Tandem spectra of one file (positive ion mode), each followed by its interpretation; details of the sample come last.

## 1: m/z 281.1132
281.114: 13 precursor / 263.099: 2 / 235.108: 38 C12H15N2O3+ (loss of CH2O2) / 234.065: 2 / 218.082: 4 C12H12NO3+ (loss of CH5NO2) / 216.055: 2 / 189.103: 5 C11H13N2O+ (loss of C2H4O4) / 166.086: 40 C9H12NO2+ (loss of C4H5NO3) / 155.118: 2 / 152.071: 6 C8H10NO2+ (loss of C5H7NO3) / 149.060: 2 / 147.077: 5 C5H11N2O3+ (loss of C8H6O2) / 141.091: 6 C8H13O2+ (loss of C5H4N2O3) / 133.069: 5 / 132.066: 9 C5H10NO3+ (loss of C8H7NO2) / 131.049: 3 / 130.050: 50 C5H8NO3+ (loss of C8H9NO2) / 129.066: 6 C5H9N2O2+ (loss of C8H8O3) / 123.080: 3 / 121.084: 10 / 120.081: 100 C8H10N+ (loss of C5H7NO5) / 107.049: 9 C7H7O+ (loss of C6H10N2O4) / 97.065: 4 / 88.039: 4 / 84.045: 9 C4H6NO+ (loss of C9H11NO4) / 83.061: 2 / 74.024: 9 C2H4NO2+ / 70.029: 29 C3H4NO+
Call: Tentatively beta-aspartyl-phenylalanine, NC(CC(=O)NC(Cc1ccccc1)C(=O)O)C(=O)O (C13H16N2O5, [M+H]+). (p = 0.58). Retention 0.9 min.
Candidates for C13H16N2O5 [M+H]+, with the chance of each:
  beta-aspartyl-phenylalanine, NC(CC(=O)NC(Cc1ccccc1)C(=O)O)C(=O)O, p=0.58
  Asp-Phe, NC(CC(=O)O)C(=O)NC(Cc1ccccc1)C(=O)O, p=0.05
  none of these, p=0.37

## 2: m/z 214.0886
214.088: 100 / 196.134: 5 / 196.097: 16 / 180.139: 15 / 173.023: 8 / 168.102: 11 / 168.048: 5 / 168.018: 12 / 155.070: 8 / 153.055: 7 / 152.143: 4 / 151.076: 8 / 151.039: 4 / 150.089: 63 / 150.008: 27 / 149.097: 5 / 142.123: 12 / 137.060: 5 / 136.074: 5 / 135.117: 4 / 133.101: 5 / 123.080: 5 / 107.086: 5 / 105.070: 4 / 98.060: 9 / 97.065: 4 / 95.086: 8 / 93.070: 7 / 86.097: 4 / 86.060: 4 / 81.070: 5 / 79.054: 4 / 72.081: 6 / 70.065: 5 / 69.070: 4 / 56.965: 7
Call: Low-mass fragments fit 149.097 C10H13O+, 142.123 C8H16NO+, 135.117 C10H15+, 133.101 C10H13+, 107.086 C8H11+, 105.070 C8H9+, 98.060 C5H8NO+, 97.065 C6H9O+, 95.086 C7H11+, 93.070 C7H9+, 86.097 C5H12N+, 86.060 C4H8NO+, 81.070 C6H9+, 79.054 C6H7+, 72.081 C4H10N+, 70.065 C4H8N+, 69.070 C5H9+. Retention 1.2 min.

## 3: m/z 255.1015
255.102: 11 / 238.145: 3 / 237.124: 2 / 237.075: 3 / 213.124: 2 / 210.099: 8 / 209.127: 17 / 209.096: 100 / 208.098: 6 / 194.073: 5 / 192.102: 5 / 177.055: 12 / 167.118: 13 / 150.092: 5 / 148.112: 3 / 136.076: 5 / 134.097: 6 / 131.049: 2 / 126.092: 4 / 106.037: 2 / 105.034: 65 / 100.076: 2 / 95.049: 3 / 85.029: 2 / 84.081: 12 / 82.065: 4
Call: Neutral losses: CH2O2 to 209.096, C6H6 to 177.055. Low-mass fragments fit 167.118 C9H15N2O+, 134.097 C9H12N+, 84.081 C5H10N+. Retention 1.2 min.

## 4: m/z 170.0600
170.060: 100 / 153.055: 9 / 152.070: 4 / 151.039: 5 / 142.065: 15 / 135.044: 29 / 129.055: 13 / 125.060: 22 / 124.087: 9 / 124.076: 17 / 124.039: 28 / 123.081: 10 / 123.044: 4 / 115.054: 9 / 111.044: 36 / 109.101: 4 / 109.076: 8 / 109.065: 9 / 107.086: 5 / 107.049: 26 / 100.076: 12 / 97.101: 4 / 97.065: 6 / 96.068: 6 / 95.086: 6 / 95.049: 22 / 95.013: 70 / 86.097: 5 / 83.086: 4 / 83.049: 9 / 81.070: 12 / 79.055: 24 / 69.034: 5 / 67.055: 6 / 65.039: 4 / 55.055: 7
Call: Best ion formula, uncertain: C11H8NO+. Possibly formed in the source. Much of the strong signal is not assigned to this ion. Retention 1.2 min.

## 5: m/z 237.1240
237.124: 12 precursor / 232.050: 4 / 219.114: 10 C12H15N2O2+ (loss of H2O) / 214.039: 3 / 203.091: 5 / 192.101: 3 / 189.103: 4 / 188.060: 6 / 177.058: 7 / 176.126: 4 / 176.107: 8 C11H14NO+ (loss of CH3NO2) / 176.074: 4 / 175.123: 100 C11H15N2+ (loss of CH2O3) / 164.038: 5 / 163.123: 3 / 162.022: 5 / 159.048: 5 / 158.097: 18 C11H12N+ (loss of CH5NO3) / 150.008: 8 / 148.112: 94 C10H14N+ (loss of C2H3NO3) / 146.096: 4 C10H12N+ (loss of C2H5NO3) / 137.060: 3 / 134.097: 5 C9H12N+ (loss of C3H5NO3) / 131.053: 7 / 130.050: 23 C5H8NO3+ (loss of C7H9N) / 122.027: 8 / 121.029: 8 C7H5O2+ (loss of C5H12N2O) / 120.081: 5 C8H10N+ (loss of C4H7NO3) / 113.042: 4 / 105.038: 4 / 94.065: 10 C6H8N+ (loss of C6H9NO3) / 88.039: 4 C3H6NO2+ (loss of C9H11NO) / 84.081: 12 C5H10N+ (loss of C7H7NO3) / 84.045: 5 C4H6NO+ (loss of C8H11NO2) / 82.065: 5 C5H8N+ (loss of C7H9NO3) / 55.055: 4
Call: C12H17N2O3+; most likely C12H16N2O3 as [M+H]+. No structure assigned. (p = 0.74). Retention 0.8 min.

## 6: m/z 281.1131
281.114: 11 precursor / 235.108: 38 C12H15N2O3+ (loss of CH2O2) / 218.082: 4 / 189.102: 5 C11H13N2O+ (loss of C2H4O4) / 166.087: 41 C9H12NO2+ (loss of C4H5NO3) / 149.060: 2 / 136.062: 2 / 131.049: 2 / 130.065: 2 / 130.050: 2 / 121.084: 3 / 120.081: 100 C8H10N+ (loss of C5H7NO5) / 88.039: 3 / 74.024: 9 C2H4NO2+ / 70.029: 31 C3H4NO+
Call: Tentatively beta-aspartyl-phenylalanine, NC(CC(=O)NC(Cc1ccccc1)C(=O)O)C(=O)O (C13H16N2O5, [M+H]+). (p = 0.62). Retention 1.1 min.
Candidates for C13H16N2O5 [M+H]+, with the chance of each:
  beta-aspartyl-phenylalanine, NC(CC(=O)NC(Cc1ccccc1)C(=O)O)C(=O)O, p=0.62
  Asp-Phe, NC(CC(=O)O)C(=O)NC(Cc1ccccc1)C(=O)O, p=0.05
  none of these, p=0.33

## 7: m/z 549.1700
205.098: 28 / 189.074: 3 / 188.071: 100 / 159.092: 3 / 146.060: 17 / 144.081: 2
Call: Formula candidates: C29H29N2O7S+, score 0.26. Retention 0.9 min.

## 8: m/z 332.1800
255.086: 3 / 215.137: 4 / 215.103: 19 C9H15N2O4+ (loss of C5H11NO2) / 213.076: 12 C10H13O5+ (loss of C4H13N3O) / 211.080: 8 / 210.076: 21 / 201.033: 35 / 199.021: 5 / 188.112: 4 / 187.108: 100 C8H15N2O3+ (loss of C6H11NO3) / 182.082: 2 / 171.065: 3 / 170.081: 5 C8H12NO3+ (loss of C6H14N2O3) / 169.097: 2 / 169.007: 55 / 157.050: 7 C7H9O4+ (loss of C7H17N3O2) / 156.102: 8 C8H14NO2+ (loss of C6H12N2O4) / 155.068: 4 / 153.030: 2 / 144.102: 2 / 141.102: 10 C7H13N2O+ (loss of C7H13NO5) / 141.012: 40 / 129.055: 10 C6H9O3+ / 128.071: 3 / 118.086: 7 C5H12NO2+ / 114.066: 2 / 111.044: 6 C6H7O2+ / 88.039: 2 / 86.097: 3 / 85.029: 11 C4H5O2+ / 84.081: 3 / 74.024: 2 / 72.081: 52 C4H10N+ / 60.081: 4 C3H10N+ / 55.055: 2
Call: C14H26N3O6+; most likely C14H25N3O6 as [M+H]+. No structure assigned. (p = 0.88). Retention 1.0 min.

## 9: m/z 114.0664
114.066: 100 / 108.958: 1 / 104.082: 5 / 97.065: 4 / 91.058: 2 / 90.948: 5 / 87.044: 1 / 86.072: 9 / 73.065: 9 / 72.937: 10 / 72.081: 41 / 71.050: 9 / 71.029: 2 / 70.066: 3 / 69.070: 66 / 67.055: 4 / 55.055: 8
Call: Best ion formula, uncertain: C4H8N3O+. This spectrum alone may not be enough to confirm it. Retention 0.9 min.

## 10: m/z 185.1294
185.129: 19 precursor / 153.055: 2 / 143.118: 13 C7H15N2O+ (loss of C2H2O) / 139.075: 2 / 127.095: 2 / 126.091: 100 C7H12NO+ (loss of C2H5NO) / 125.107: 25 C7H13N2+ (loss of C2H4O2) / 125.060: 2 / 121.101: 2 / 115.087: 6 C5H11N2O+ (loss of C4H6O) / 110.990: 2 / 109.065: 2 / 109.029: 11 / 107.086: 3 / 100.076: 7 C5H10NO+ (loss of C4H7NO) / 98.060: 6 C5H8NO+ (loss of C4H9NO) / 93.070: 2 / 85.029: 3 / 84.960: 7 / 83.086: 3
Call: C9H17N2O2+; most likely C9H16N2O2 as [M+H]+. No structure assigned. (p = 0.80). Retention 1.1 min.
Candidates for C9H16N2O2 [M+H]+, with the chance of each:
  N-[3-(2-oxopyrrolidin-1-yl)propyl]acetamide, CC(=O)NCCCN1CCCC1=O, p=0.35
  none of these, p=0.65

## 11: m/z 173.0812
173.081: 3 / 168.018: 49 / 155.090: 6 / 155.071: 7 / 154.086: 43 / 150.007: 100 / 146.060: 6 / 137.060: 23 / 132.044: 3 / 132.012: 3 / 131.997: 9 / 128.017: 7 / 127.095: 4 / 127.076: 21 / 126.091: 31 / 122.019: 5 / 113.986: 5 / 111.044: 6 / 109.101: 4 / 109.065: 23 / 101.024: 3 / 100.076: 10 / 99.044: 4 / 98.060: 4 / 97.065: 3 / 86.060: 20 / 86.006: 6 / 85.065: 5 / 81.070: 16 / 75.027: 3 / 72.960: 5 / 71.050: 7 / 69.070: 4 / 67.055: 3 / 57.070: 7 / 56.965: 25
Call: The ion is C8H13O4+. Much of the strong signal is not assigned to this ion. Retention 1.0 min.

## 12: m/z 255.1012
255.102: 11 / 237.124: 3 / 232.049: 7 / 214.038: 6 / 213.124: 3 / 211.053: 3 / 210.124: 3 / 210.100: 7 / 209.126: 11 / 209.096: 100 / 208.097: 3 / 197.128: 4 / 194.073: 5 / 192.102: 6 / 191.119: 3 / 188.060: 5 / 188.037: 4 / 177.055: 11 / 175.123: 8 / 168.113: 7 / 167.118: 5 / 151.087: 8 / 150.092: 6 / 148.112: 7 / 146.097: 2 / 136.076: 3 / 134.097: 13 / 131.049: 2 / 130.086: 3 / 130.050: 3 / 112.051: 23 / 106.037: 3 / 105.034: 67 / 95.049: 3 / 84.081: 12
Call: Neutral losses: CH2O2 to 209.096, C6H6 to 177.055. Low-mass fragments fit 168.113 C8H14N3O+, 151.087 C8H11N2O+, 150.092 C9H12NO+, 148.112 C10H14N+, 134.097 C9H12N+, 112.051 C4H6N3O+, 84.081 C5H10N+. Retention 1.0 min.

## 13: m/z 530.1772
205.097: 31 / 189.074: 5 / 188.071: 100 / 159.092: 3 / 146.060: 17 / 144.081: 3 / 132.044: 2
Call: Formula candidates: C25H28N3O10+, score 0.09. Retention 1.1 min.

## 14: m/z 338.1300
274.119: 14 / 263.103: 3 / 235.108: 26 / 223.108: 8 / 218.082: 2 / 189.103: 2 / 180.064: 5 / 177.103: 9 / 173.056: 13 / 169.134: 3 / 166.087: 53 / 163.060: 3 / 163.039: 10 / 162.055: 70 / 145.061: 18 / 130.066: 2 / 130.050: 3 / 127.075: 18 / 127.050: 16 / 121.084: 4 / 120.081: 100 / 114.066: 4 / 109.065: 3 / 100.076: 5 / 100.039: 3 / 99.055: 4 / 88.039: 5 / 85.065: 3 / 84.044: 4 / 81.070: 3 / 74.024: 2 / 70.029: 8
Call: Low-mass fragments fit 173.056 C6H9N2O4+, 145.061 C5H9N2O3+, 127.050 C5H7N2O2+, 120.081 C8H10N+, 100.076 C5H10NO+, 70.029 C3H4NO+. Retention 0.9 min.

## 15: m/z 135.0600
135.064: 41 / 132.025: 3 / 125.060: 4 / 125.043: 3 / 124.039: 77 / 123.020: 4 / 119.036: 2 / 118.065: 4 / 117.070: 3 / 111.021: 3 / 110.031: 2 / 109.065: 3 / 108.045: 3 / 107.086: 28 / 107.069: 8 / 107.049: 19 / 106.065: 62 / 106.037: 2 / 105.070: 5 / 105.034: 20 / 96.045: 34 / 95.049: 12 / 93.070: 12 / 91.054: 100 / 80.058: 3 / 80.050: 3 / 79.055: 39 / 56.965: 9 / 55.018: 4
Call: No annotation. Retention 1.1 min.

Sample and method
Organism or sample type: Homo sapiens
Acquired on: Q Exactive
Run details: extract: methanol; method: C18 positive ESI, Q Exactive; material: urine; clinical group: healthy
Study: Amerindians UrbanizationGradient
Tags: feces, urine, skin, urban
Accession: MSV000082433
